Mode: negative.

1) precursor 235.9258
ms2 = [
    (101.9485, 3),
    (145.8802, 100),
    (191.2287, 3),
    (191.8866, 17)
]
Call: Reads as inorganic or metal-containing ion. Confidence 0.80. Observed at 8.5 min. Collision energy 35.

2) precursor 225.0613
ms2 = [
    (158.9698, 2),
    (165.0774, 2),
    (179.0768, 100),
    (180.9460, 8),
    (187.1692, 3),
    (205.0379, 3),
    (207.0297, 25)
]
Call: Tentative composition C7H13O8-. A better scan would help confirm this. Some main peaks are unassigned, so the spectrum may be mixed. Observed at 8.6 min. Collision energy 35.

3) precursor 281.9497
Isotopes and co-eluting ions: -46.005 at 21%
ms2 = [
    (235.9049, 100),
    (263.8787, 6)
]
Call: Tentative composition C9H7Cl3NO3-. Some main peaks are unassigned, so the spectrum may be mixed. Observed at 8.6 min. Collision energy 35.

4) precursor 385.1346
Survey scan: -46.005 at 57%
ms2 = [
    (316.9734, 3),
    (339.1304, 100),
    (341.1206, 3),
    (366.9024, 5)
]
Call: Losses from the precursor: CH2O2 to 339.1304. Tentative composition C14H25O12-. Confidence 0.72. Observed at 8.7 min. Collision energy 35.

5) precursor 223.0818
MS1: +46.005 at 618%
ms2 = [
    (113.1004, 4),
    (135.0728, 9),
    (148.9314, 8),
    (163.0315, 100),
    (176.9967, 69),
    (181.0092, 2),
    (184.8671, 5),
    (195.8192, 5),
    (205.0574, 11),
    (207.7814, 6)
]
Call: Tentative composition C8H15O7-. A better scan would help confirm this. Some main peaks are unassigned, so the spectrum may be mixed. Observed at 8.9 min. Collision energy 35.

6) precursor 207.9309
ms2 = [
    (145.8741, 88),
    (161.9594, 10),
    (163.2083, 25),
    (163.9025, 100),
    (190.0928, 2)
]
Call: Reads as inorganic or metal-containing ion. Confidence 0.65. Observed at 8.9 min. Collision energy 35.

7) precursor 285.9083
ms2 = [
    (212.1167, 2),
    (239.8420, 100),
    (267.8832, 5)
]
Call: Reads as inorganic or metal-containing ion. Confidence 0.65. Observed at 8.9 min. Collision energy 35.

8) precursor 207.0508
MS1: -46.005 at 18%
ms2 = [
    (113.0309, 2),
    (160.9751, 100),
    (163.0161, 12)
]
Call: Ion formula C7H11O7-; adduct and structure open. A better scan would help confirm this. Some main peaks are unassigned, so the spectrum may be mixed. Observed at 9.1 min. Collision energy 35.

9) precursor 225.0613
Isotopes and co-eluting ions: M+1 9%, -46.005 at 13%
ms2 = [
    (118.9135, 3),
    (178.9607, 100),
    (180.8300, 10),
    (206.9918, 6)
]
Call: Tentative composition C7H13O8-. This ion alone may not settle the call. Some main peaks are unassigned, so the spectrum may be mixed. Observed at 9.2 min. Collision energy 35.

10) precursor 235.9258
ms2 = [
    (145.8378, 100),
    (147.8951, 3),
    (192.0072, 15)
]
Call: Reads as inorganic or metal-containing ion. Confidence 0.65. Observed at 9.2 min. Collision energy 35.

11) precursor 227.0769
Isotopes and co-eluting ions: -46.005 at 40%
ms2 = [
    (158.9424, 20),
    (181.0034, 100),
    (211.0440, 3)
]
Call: Tentative composition C7H15O8-. A better scan would help confirm this. Some main peaks are unassigned, so the spectrum may be mixed. Observed at 9.2 min. Collision energy 35.

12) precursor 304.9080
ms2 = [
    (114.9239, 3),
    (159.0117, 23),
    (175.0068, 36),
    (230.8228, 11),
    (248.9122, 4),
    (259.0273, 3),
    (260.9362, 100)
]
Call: Reads as inorganic or metal-containing ion. A better scan would help confirm this. Confidence 0.78. Observed at 9.2 min. Collision energy 35.

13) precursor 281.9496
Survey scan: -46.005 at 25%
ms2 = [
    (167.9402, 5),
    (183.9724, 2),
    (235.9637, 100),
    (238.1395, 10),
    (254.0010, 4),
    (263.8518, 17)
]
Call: Reads as inorganic or metal-containing ion. Confidence 0.65. Observed at 9.2 min. Collision energy 35.

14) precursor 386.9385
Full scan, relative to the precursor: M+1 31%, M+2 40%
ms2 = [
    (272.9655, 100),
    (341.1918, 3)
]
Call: Reads as inorganic or metal-containing ion. A better scan would help confirm this. Confidence 0.78. Observed at 9.3 min. Collision energy 35.

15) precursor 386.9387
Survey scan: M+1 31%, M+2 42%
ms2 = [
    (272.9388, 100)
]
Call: Reads as inorganic or metal-containing ion. A better scan would help confirm this. Confidence 0.78. Observed at 9.3 min. Collision energy 35.

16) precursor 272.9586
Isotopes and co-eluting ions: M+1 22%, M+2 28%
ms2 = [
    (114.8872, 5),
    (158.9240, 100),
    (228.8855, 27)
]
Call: Reads as inorganic or metal-containing ion. Confidence 0.65. Observed at 9.3 min. Collision energy 35.

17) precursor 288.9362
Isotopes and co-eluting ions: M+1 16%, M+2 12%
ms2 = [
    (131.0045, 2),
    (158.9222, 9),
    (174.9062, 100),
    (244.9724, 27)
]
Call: Reads as inorganic or metal-containing ion. A better scan would help confirm this. Confidence 0.78. Observed at 9.3 min. Collision energy 35.

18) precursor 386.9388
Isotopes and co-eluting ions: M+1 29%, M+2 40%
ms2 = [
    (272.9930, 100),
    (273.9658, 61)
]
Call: Reads as inorganic or metal-containing ion. A better scan would help confirm this. Confidence 0.78. Observed at 9.4 min. Collision energy 35.

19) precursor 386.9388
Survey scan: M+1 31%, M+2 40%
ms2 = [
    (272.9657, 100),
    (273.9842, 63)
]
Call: Reads as inorganic or metal-containing ion. A better scan would help confirm this. Confidence 0.78. Observed at 9.4 min. Collision energy 35.

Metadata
Listed for the study as a whole: Petroselinum crispum, blank sample
Acquired on: LTQ-FT (Thermo Fisher Scientific)
Sample: cultivar: Paramount; organism: Petroselinum crispum; treatment: cultivation shelf grown; tissue: shoot
Study: LC-MS analysis of parsley
Repository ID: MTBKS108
